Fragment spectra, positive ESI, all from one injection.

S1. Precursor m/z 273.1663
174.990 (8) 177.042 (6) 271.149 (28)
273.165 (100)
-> The ion is C12H26NaO5+. Another ion of the same compound would help confirm this. tR 140 s.

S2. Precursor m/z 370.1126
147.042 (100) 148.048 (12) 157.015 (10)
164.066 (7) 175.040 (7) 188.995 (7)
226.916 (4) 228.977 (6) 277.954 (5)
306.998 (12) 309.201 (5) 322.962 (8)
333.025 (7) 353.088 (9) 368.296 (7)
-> Ion formula probably C16H20NO9+. A better scan would help confirm this. Much of the strong signal is not assigned to this ion. tR 178 s.

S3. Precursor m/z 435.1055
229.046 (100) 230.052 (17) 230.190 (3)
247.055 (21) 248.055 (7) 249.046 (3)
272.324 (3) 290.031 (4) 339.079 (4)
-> Ion formula probably C22H20NaO8+. A better scan would help confirm this. tR 250 s.
Peaks: 229.046 C11H10NaO4+

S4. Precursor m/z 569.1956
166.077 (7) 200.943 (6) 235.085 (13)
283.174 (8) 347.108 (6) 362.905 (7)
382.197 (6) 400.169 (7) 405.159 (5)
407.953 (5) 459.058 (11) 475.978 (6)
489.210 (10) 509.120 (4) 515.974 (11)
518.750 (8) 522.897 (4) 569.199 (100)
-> Ion formula probably C28H34NaO11+. Another ion of the same compound would help confirm this. tR 243 s.

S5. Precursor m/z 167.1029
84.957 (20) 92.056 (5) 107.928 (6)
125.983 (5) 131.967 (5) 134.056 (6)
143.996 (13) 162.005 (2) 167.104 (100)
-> Ion formula probably C8H16NaO2+. A better scan would help confirm this. tR 121 s.

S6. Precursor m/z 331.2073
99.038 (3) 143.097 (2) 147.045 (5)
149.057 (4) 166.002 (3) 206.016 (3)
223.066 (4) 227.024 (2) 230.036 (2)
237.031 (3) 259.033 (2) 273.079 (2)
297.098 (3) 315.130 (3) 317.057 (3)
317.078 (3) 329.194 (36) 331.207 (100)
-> Ion formula probably C15H32NaO6+. Another ion of the same compound would help confirm this. tR 182 s.

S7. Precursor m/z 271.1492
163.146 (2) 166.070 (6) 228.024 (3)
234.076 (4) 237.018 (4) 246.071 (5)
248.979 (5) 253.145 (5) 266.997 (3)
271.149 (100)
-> Ion formula probably C12H24NaO5+. Another ion of the same compound would help confirm this. tR 139 s.

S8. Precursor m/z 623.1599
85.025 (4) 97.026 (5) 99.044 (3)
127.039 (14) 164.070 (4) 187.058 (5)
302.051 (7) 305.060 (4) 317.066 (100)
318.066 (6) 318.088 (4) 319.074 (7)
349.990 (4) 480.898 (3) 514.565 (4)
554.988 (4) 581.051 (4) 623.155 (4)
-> C28H31O16+; most likely C28H30O16 as [M+H]+. No structure assigned. Likely class: Flavonoids. tR 181 s.
Peaks: 127.039 C6H7O3+; 187.058 C8H11O5+; 317.066 C16H13O7+; 623.155 precursor

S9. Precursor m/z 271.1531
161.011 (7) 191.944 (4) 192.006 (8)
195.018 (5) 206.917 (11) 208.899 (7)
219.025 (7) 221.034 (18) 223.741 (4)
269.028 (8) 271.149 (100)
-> Ion formula probably C12H24NaO5+. Another ion of the same compound would help confirm this. tR 138 s.

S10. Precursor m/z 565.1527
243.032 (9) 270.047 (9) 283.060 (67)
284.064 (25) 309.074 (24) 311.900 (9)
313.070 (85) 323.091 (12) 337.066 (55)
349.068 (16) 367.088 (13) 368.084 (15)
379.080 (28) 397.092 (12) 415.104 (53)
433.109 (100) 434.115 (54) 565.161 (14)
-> [M+H]+ of C26H28O14; a weak lead is O=c1cc(-c2ccc(O)cc2)oc2c(C3OC(CO)C(O)C(O)C3OC3OC(CO)C(O)C3O)c(O)cc(O)c12 or something close to it. Likely class: Flavonoids. tR 135 s.
Peaks: 243.032 C6H11O10+; 283.060 C16H11O5+; 309.074 C18H13O5+; 313.070 C17H13O6+; 323.091 C19H15O5+; 367.088 C13H19O12+; 397.092 C21H17O8+; 433.109 C21H21O10+
Possible structures for C26H28O14 [M+H]+ (probability): Isovitexin 2''-O-arabinoside, O=c1cc(-c2ccc(O)cc2)oc2cc(O)c(C3OC(CO)C(O)C(O)C3OC3OCC(O)C(O)C3O)c(O)c12, p=0.10; O=c1cc(-c2ccc(O)cc2)oc2c(C3OC(CO)C(O)C(O)C3OC3OCC(O)C(O)C3O)c(O)cc(O)c12, p=0.06; O=c1cc(-c2ccc(O)cc2)oc2c(C3OC(CO)C(O)C(O)C3OC3OC(CO)C(O)C3O)c(O)cc(O)c12, p=0.04; other, p=0.80

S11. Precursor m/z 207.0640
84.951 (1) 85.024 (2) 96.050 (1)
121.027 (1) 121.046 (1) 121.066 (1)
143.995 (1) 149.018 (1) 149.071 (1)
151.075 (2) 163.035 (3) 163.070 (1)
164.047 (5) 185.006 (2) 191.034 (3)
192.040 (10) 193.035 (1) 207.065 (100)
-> C11H11O4+; most likely C11H10O4 as [M+H]+. No structure assigned. tR 249 s.
Peaks: 121.027 C7H5O2+; 151.075 C9H11O2+; 191.034 C10H7O4+; 207.065 precursor
Possible structures for C11H10O4 [M+H]+ (probability): Citropten, COc1cc(OC)c2ccc(=O)oc2c1, p=0.13; 7-hydroxy-5-methoxy-3-methylchromen-2-one, COc1cc(O)cc2oc(=O)c(C)cc12, p=0.06; other, p=0.81

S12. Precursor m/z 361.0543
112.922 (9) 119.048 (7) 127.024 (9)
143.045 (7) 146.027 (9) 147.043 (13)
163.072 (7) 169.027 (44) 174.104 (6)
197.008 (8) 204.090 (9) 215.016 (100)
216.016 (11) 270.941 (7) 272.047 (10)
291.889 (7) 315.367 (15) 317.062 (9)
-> C15H14NaO9+; most likely C15H14O9 as [M+Na]+. No structure assigned. A better scan would help confirm this. tR 129 s.
Peaks: 119.048 C8H7O+; 127.024 C2H7O6+; 147.043 C9H7O2+; 197.008 C8H5O6+; 317.062 C14H14NaO7+
Possible structures for C15H14O9 [M+Na]+ (probability): 2-O-acetyl-trans-coutaric acid, CC(=O)OC(C(=O)O)C(OC(=O)C=Cc1ccc(O)cc1)C(=O)O, p=0.06; O=C(O)CC(C(=O)O)C(OC(=O)C=Cc1ccc(O)cc1)C(=O)O, p=0.04; O=C(O)CC(CC(=O)O)(OC(=O)C=Cc1ccc(O)cc1)C(=O)O (in silico), p=0.03; other, p=0.87

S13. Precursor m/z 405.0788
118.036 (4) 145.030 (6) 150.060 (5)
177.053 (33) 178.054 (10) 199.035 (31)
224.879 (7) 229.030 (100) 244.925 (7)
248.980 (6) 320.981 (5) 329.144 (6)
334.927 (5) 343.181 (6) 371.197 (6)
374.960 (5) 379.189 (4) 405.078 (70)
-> C17H18NaO10+; most likely C17H18O10 as [M+Na]+. No structure assigned. A better scan would help confirm this. tR 184 s.
Peaks: 199.035 C10H8NaO3+; 405.078 precursor
Possible structures for C17H18O10 [M+Na]+ (probability): COC(=O)C(O)C1OC(=O)C(O)C1OC(=O)C=Cc1ccc(O)c(OC)c1, p=0.19; COC(=O)C(CC(=O)O)C(OC(=O)C=Cc1ccc(O)c(OC)c1)C(=O)O (in silico), p=0.08; COC(=O)C(OC(=O)C=Cc1ccc(O)c(OC)c1)C(CC(=O)O)C(=O)O (in silico), p=0.03; other, p=0.70

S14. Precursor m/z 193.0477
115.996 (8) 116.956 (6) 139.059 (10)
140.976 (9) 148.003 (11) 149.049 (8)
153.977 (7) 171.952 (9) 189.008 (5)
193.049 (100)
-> Ion formula probably C10H9O4+. A better scan would help confirm this. tR 165 s.

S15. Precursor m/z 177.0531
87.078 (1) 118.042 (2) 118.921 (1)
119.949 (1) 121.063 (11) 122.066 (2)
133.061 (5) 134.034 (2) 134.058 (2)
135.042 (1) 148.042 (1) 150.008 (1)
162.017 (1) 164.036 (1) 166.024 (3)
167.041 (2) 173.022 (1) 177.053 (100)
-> The ion is C10H9O3+. A better scan would help confirm this. tR 200 s.

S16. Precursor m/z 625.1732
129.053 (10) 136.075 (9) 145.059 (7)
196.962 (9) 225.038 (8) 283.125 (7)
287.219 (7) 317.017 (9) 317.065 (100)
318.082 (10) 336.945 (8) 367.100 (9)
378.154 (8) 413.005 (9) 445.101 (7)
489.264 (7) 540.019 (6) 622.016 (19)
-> Ion formula probably C28H33O16+. Likely class: Flavonoids. tR 160 s.
Peaks: 225.038 C10H9O6+; 317.065 C16H13O7+; 367.100 C17H19O9+

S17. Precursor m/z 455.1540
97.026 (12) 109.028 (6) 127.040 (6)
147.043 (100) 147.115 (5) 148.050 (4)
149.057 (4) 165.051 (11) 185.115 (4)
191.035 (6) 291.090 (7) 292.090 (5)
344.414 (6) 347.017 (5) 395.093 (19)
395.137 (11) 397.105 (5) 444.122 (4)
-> C21H27O11+; most likely C21H26O11 as [M+H]+. No structure assigned. Likely class: Cinnamic acids and derivatives. A better scan would help confirm this. tR 183 s.
Peaks: 109.028 C6H5O2+; 147.043 C9H7O2+; 147.115 C11H15+; 291.090 C8H19O11+; 395.093 C18H19O10+

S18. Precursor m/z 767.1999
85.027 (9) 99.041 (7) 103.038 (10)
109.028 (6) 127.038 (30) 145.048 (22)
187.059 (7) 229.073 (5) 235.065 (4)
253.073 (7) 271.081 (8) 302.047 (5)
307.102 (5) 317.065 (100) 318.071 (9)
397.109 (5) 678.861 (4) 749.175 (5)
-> C34H39O20+; most likely C34H38O20 as [M+H]+. No structure assigned. tR 197 s.
Peaks: 85.027 C4H5O2+; 103.038 C4H7O3+; 109.028 C6H5O2+; 127.038 C6H7O3+; 145.048 C6H9O4+; 187.059 C8H11O5+; 271.081 C12H15O7+; 307.102 C12H19O9+; 317.065 C16H13O7+
Possible structures for C34H38O20 [M+H]+ (probability): COc1cc(-c2oc3cc(O)cc(O)c3c(=O)c2OC2OC(COC(=O)CC(C)(O)CC(=O)O)C(O)C(O)C2OC2OC(C)C(=O)C(O)C2O)ccc1O (in silico), p=0.11; other, p=0.89

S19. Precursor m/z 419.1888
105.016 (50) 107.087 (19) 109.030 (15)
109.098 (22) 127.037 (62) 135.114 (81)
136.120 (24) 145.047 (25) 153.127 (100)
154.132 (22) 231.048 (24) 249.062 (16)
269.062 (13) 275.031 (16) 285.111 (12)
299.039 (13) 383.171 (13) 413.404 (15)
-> Ion formula probably C19H31O10+. A better scan would help confirm this. Much of the strong signal is not assigned to this ion. tR 153 s.

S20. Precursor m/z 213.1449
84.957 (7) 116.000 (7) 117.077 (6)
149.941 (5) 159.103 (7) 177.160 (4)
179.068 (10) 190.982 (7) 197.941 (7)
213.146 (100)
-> Ion formula probably C10H22NaO3+. Another ion of the same compound would help confirm this. tR 226 s.

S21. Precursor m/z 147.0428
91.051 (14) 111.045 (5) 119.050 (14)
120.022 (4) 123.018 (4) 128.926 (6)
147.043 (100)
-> The ion is C9H7O2+. A better scan would help confirm this. tR 182 s.

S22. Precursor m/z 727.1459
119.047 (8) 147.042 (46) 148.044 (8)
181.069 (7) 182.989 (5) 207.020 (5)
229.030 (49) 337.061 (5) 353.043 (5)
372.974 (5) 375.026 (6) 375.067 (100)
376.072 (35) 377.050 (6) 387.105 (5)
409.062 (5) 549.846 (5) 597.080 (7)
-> Ion formula probably C32H32NaO18+. tR 175 s.
Peaks: 119.047 C6H8NaO+; 147.042 C7H8NaO2+; 181.069 C6H13O6+; 182.989 C5H4NaO6+; 409.062 C14H17O14+; 597.080 C26H22NaO15+

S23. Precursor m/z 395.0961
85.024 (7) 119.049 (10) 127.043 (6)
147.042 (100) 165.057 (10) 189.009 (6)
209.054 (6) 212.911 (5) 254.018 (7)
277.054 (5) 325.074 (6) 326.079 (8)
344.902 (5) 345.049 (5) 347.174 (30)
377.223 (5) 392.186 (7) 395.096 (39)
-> C18H19O10+; most likely C18H20O11 as [M+H-H2O]+. No structure assigned. A better scan would help confirm this. tR 183 s.
Peaks: 119.049 C8H7O+; 147.042 C9H7O2+; 277.054 C10H13O9+; 395.096 precursor

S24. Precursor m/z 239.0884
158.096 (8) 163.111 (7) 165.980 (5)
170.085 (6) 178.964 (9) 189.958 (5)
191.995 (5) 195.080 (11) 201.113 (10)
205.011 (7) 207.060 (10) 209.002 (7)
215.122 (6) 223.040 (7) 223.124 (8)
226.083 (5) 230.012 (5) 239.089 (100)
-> The ion is C10H16NaO5+. Another ion of the same compound would help confirm this. tR 172 s.

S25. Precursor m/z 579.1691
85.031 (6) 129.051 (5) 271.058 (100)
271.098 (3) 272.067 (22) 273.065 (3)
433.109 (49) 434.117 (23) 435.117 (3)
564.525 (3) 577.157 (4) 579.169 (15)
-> [M+H]+ of C27H30O14; a weak lead is Isorhoifolin, CC1OC(OCC2OC(Oc3cc(O)c4c(=O)cc(-c5ccc(O)cc5)oc4c3)C(O)C(O)C2O)C(O)C(O)C1O or something close to it. tR 160 s.
Peaks: 271.058 C15H11O5+; 433.109 C21H21O10+; 579.169 precursor
Possible structures for C27H30O14 [M+H]+ (probability): Isorhoifolin, CC1OC(OCC2OC(Oc3cc(O)c4c(=O)cc(-c5ccc(O)cc5)oc4c3)C(O)C(O)C2O)C(O)C(O)C1O, p=0.66; other, p=0.34

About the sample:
Sample origin: Citrus medica
Acquired on: maXis 4G
Material: leaf
Strain: Citron
Extract: ethanol
Dataset: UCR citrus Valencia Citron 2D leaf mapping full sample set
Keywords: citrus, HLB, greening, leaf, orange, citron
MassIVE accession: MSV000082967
